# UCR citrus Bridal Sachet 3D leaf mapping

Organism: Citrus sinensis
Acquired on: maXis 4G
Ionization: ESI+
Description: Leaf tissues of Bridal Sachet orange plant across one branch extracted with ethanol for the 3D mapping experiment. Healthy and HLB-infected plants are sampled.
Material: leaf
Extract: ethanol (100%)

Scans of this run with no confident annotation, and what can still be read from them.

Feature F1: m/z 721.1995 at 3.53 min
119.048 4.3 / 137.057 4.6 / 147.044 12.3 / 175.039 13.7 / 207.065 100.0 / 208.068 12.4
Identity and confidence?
Best ion formula, uncertain: C33H37O18+.
Peaks: 119.048 C8H7O+; 147.044 C9H7O2+; 175.039 C10H7O3+; 207.065 C11H11O4+

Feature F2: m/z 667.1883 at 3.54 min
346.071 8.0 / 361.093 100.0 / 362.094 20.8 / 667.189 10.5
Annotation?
Tentatively COc1cc(-c2cc(=O)c3c(O)c(OC)c(O)c(OC)c3o2)ccc1OC1OC(COC(=O)CC(C)(O)CC(=O)O)C(O)C(O)C1O or a related isomer (C30H34O17, [M+H]+). Likely class: Flavonoids.
Chance of each structure for C30H34O17 [M+H]+: COc1cc(-c2cc(=O)c3c(O)c(OC)c(OC4OC(COC(=O)CC(C)(O)CC(=O)O)C(O)C(O)C4O)c(OC)c3o2)ccc1O 0.13; COc1cc(-c2cc(=O)c3c(O)c(OC)c(O)c(OC)c3o2)ccc1OC1OC(COC(=O)CC(C)(O)CC(=O)O)C(O)C(O)C1O 0.09; COc1cc(-c2cc(=O)c3c(O)c(OC)c(OC4OC(COC(=O)CC(C)(O)CC(=O)O)C(O)C(O)C4O)cc3o2)cc(OC)c1O (in silico) 0.07; none of these 0.71

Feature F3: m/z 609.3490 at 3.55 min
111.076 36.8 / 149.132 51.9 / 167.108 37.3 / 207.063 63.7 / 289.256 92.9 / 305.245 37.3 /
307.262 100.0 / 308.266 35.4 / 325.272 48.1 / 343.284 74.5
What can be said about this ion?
Not annotated.

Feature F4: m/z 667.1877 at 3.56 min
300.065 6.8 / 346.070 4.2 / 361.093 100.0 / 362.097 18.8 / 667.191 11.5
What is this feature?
Tentatively COc1cc(-c2cc(=O)c3c(O)c(OC)c(O)c(OC)c3o2)ccc1OC1OC(COC(=O)CC(C)(O)CC(=O)O)C(O)C(O)C1O or a related isomer (C30H34O17, [M+H]+). Likely class: Flavonoids.
Chance of each structure for C30H34O17 [M+H]+: COc1cc(-c2cc(=O)c3c(O)c(OC)c(OC4OC(COC(=O)CC(C)(O)CC(=O)O)C(O)C(O)C4O)c(OC)c3o2)ccc1O 0.13; COc1cc(-c2cc(=O)c3c(O)c(OC)c(O)c(OC)c3o2)ccc1OC1OC(COC(=O)CC(C)(O)CC(=O)O)C(O)C(O)C1O 0.09; COc1cc(-c2cc(=O)c3c(O)c(OC)c(OC4OC(COC(=O)CC(C)(O)CC(=O)O)C(O)C(O)C4O)cc3o2)cc(OC)c1O (in silico) 0.07; none of these 0.71

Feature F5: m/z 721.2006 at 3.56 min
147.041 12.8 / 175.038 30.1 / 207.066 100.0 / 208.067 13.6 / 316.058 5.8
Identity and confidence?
Best ion formula, uncertain: C33H37O18+.
Peaks: 175.038 C10H7O3+; 207.066 C11H11O4+

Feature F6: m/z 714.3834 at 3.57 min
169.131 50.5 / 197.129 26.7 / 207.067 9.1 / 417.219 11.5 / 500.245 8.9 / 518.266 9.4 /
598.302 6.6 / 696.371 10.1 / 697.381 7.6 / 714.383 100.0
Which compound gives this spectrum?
Likely formula C35H51N7O9 ([M+H]+, ion C35H52N7O9+). Likely class: Carboxylic acids and derivatives.
Peaks: 197.129 C10H17N2O2+; 207.067 C12H7N4+; 696.371 C35H50N7O8+ (H2O lost); 714.383 C35H52N7O9+ precursor
Chance of each structure for C35H51N7O9 [M+H]+: CC(C)C1NC(=O)C2CCCN2C(=O)C(C(C)C)NC(=O)C2CCCN2C(=O)C(C(C)O)NC(=O)CNC(=O)C(Cc2ccc(O)cc2)NC1=O (in silico) 0.21; none of these 0.79

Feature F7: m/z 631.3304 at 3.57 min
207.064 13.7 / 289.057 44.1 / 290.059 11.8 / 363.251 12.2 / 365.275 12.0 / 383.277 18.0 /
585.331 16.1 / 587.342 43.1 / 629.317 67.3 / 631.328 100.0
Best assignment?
Losses from the precursor: CO2 to 587.342.

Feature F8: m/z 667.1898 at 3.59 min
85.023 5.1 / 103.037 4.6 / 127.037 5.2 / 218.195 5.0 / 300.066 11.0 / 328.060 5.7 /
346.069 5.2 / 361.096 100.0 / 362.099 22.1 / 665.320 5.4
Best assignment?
Best ion formula, uncertain: C30H35O17+. Likely class: Flavonoids.
Peaks: 103.037 C4H7O3+; 127.037 C6H7O3+; 361.096 C11H21O13+

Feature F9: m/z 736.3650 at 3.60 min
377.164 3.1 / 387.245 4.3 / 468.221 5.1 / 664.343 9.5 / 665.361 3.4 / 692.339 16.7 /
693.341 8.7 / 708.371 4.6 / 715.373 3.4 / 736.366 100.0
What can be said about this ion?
The ion is C35H51N7NaO9+. This ion alone may not settle the call.

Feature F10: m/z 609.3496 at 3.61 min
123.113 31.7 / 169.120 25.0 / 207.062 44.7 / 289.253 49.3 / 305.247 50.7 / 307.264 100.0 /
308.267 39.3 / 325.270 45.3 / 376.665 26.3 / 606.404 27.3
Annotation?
Not annotated.

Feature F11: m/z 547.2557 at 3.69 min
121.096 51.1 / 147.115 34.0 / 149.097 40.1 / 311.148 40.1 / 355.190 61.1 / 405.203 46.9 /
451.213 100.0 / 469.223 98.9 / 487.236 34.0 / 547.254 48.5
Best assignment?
Best ion formula, uncertain: C29H39O10+. This scan alone may not settle the call.
Peaks: 147.115 C11H15+; 311.148 C16H23O6+; 355.190 C22H27O4+; 405.203 C26H29O4+; 451.213 C27H31O6+ (C2H8O4 lost); 469.223 C27H33O7+ (C2H6O3 lost); 547.254 C29H39O10+ precursor

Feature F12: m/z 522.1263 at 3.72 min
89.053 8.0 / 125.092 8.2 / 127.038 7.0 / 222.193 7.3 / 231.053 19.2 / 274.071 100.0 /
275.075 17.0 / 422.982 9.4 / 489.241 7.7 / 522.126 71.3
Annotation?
Ranked ion formulas (unconfirmed): C18H29NNaO13S+, score 0.11.

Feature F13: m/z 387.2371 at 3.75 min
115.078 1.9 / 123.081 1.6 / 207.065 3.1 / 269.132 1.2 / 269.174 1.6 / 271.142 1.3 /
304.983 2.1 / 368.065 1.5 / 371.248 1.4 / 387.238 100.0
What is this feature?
Fragments with one fitting formula: 123.081 C8H11O+.

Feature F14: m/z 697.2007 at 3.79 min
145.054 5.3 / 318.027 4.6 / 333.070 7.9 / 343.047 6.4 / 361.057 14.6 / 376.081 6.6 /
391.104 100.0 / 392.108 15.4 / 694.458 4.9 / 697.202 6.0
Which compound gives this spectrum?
Best ion formula, uncertain: C31H37O18+.
Peaks: 343.047 C10H15O13+; 697.202 C31H37O18+ precursor
Chance of each structure for C31H36O18 [M+H]+: COc1cc(-c2oc3c(OC)c(O)c(OC)c(OC)c3c(=O)c2OC2OC(COC(=O)CC(C)(O)CC(=O)O)C(O)C(O)C2O)ccc1O 0.38; none of these 0.62

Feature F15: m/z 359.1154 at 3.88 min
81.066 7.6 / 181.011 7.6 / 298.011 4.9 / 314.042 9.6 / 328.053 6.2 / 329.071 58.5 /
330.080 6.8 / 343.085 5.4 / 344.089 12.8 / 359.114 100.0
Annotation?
Best ion formula, uncertain: C19H20ClN2O3+.
Peaks: 329.071 C17H14ClN2O3+ (C2H6 lost); 343.085 C18H16ClN2O3+ (CH4 lost); 359.114 C19H20ClN2O3+ precursor
Chance of each structure for C19H19ClN2O3 [M+H]+: COc1cc(C)c2c(OC)c(Nc3ccc(Cl)cc3)cc(OC)c2n1 0.10; none of these 0.90

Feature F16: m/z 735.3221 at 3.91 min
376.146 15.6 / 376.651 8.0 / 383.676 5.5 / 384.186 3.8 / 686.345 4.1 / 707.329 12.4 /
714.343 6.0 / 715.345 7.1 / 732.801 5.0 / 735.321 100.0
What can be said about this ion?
Tentatively Citrusin II, CC1NC(=O)C2CCCN2C(=O)CNC(=O)CNC(=O)C(Cc2c[nH]c3ccccc23)NC(=O)C(Cc2ccccc2)NC(=O)C2CCCN2C1=O or a related isomer (C37H44N8O7, [M+Na]+). This scan alone may not settle the call.
Peaks: 707.329 C36H44N8NaO6+ (CO lost); 735.321 C37H44N8NaO7+ precursor

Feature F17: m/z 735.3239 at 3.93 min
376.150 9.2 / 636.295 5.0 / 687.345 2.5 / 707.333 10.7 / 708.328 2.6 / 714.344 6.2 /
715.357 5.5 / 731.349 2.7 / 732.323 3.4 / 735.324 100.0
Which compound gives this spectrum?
Best ion formula, uncertain: C37H44N8NaO7+. This scan alone may not settle the call.

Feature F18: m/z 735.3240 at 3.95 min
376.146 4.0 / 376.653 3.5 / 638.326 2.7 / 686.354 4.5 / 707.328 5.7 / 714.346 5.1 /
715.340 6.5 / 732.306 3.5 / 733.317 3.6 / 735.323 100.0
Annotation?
Best ion formula, uncertain: C37H44N8NaO7+. This scan alone may not settle the call.
Peaks: 707.328 C36H44N8NaO6+ (CO lost)

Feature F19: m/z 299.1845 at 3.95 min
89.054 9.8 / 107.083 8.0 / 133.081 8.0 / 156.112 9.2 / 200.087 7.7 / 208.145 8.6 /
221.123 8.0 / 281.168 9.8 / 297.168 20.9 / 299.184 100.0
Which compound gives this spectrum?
Best ion formula, uncertain: C16H27O5+. This scan alone may not settle the call.

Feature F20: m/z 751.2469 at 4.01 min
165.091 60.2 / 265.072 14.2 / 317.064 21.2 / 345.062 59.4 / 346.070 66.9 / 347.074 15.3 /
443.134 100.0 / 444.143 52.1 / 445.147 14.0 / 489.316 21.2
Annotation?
Best ion formula, uncertain: C33H44NaO18+. This scan alone may not settle the call.
Peaks: 165.091 C10H13O2+

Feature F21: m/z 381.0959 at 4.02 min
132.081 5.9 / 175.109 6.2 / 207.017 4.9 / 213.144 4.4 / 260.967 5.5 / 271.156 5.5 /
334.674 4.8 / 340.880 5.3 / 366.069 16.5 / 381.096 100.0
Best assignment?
The ion is C19H18NaO7+. This scan alone may not settle the call.

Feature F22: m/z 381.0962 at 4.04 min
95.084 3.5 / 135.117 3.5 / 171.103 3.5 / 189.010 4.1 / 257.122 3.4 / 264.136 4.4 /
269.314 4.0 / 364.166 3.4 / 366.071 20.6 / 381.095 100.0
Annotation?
Best ion formula, uncertain: C19H18NaO7+. This scan alone may not settle the call.

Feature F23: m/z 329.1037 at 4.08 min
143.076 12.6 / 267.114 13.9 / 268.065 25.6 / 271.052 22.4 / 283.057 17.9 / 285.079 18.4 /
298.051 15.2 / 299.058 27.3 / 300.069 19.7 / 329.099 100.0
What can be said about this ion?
The ion is C18H17O6+. This scan alone may not settle the call. Much of the strong signal is not assigned to this ion.

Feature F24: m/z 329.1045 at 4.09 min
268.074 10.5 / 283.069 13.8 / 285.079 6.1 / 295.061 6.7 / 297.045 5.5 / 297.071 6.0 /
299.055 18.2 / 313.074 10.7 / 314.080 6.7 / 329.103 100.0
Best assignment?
Best ion formula, uncertain: C18H17O6+.

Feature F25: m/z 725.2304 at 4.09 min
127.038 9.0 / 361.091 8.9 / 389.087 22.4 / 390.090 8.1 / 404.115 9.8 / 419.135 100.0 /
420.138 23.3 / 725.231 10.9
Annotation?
Tentatively Natsudaidain 3-(4-O-3-hydroxy-3-methylglutaroylglucoside), COc1ccc(-c2oc3c(OC)c(OC)c(OC)c(OC)c3c(=O)c2OC2OC(CO)C(OC(=O)CC(C)(O)CC(=O)O)C(O)C2O)cc1OC or a related isomer (C33H40O18, [M+H]+). Likely class: Flavonoids.
Peaks: 127.038 C6H7O3+; 361.091 C18H17O8+; 389.087 C19H17O9+; 725.231 C33H41O18+ precursor
Chance of each structure for C33H40O18 [M+H]+: Natsudaidain 3-(4-O-3-hydroxy-3-methylglutaroylglucoside), COc1ccc(-c2oc3c(OC)c(OC)c(OC)c(OC)c3c(=O)c2OC2OC(CO)C(OC(=O)CC(C)(O)CC(=O)O)C(O)C2O)cc1OC 0.43; COc1ccc(-c2oc3c(OC)c(OC)c(OC)c(OC)c3c(=O)c2OC2OC(COC(=O)CC(C)(O)CC(=O)O)C(O)C(O)C2O)cc1OC 0.36; none of these 0.21

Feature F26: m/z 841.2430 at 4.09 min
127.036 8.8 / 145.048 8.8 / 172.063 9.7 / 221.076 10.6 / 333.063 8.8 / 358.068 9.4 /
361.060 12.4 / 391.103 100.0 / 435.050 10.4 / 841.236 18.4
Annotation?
Best ion formula, uncertain: C37H45O22+. This scan alone may not settle the call.
Peaks: 145.048 C6H9O4+; 333.063 C9H17O13+; 361.060 C10H17O14+; 841.236 C37H45O22+ precursor

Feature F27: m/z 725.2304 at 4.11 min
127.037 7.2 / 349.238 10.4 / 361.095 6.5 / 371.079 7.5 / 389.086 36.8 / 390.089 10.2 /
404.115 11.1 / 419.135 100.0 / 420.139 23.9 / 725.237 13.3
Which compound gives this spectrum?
Likely formula C33H40O18 ([M+H]+, ion C33H41O18+).
Peaks: 127.037 C6H7O3+; 349.238 C21H33O4+; 361.095 C11H21O13+; 371.079 C12H19O13+; 389.086 C19H17O9+
Chance of each structure for C33H40O18 [M+H]+: COc1ccc(-c2oc3c(OC)c(OC)c(OC)c(OC)c3c(=O)c2OC2OC(COC(=O)CC(C)(O)CC(=O)O)C(O)C(O)C2O)cc1OC 0.19; Natsudaidain 3-(4-O-3-hydroxy-3-methylglutaroylglucoside), COc1ccc(-c2oc3c(OC)c(OC)c(OC)c(OC)c3c(=O)c2OC2OC(CO)C(OC(=O)CC(C)(O)CC(=O)O)C(O)C2O)cc1OC 0.16; none of these 0.65

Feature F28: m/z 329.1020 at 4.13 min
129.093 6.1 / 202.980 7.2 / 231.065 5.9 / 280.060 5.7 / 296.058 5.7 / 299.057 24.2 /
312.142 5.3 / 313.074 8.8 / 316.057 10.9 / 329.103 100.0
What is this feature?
Best ion formula, uncertain: C18H17O6+.

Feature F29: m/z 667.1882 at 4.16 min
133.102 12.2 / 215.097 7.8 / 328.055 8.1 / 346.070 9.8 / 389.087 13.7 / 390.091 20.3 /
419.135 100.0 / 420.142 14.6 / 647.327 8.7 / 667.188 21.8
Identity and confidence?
Best ion formula, uncertain: C30H35O17+.
Peaks: 133.102 C10H13+; 389.087 C19H17O9+; 667.188 C30H35O17+ precursor

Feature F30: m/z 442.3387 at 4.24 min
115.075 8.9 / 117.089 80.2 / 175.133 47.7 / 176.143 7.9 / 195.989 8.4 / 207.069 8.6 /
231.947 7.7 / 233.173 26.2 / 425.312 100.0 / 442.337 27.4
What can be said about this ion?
[M+NH4]+ of C21H44O8; best candidate, uncertain: PPG (7), CC(O)COC(C)COC(C)COC(C)COC(C)COC(C)COC(C)CO.
Peaks: 115.075 C6H11O2+; 175.133 C9H19O3+; 176.143 C12H18N+; 233.173 C12H25O4+; 425.312 C21H45O8+ (NH3 lost); 442.337 C21H48NO8+ precursor
Chance of each structure for C21H44O8 [M+NH4]+: PPG (7), CC(O)COC(C)COC(C)COC(C)COC(C)COC(C)COC(C)CO 0.57; none of these 0.43
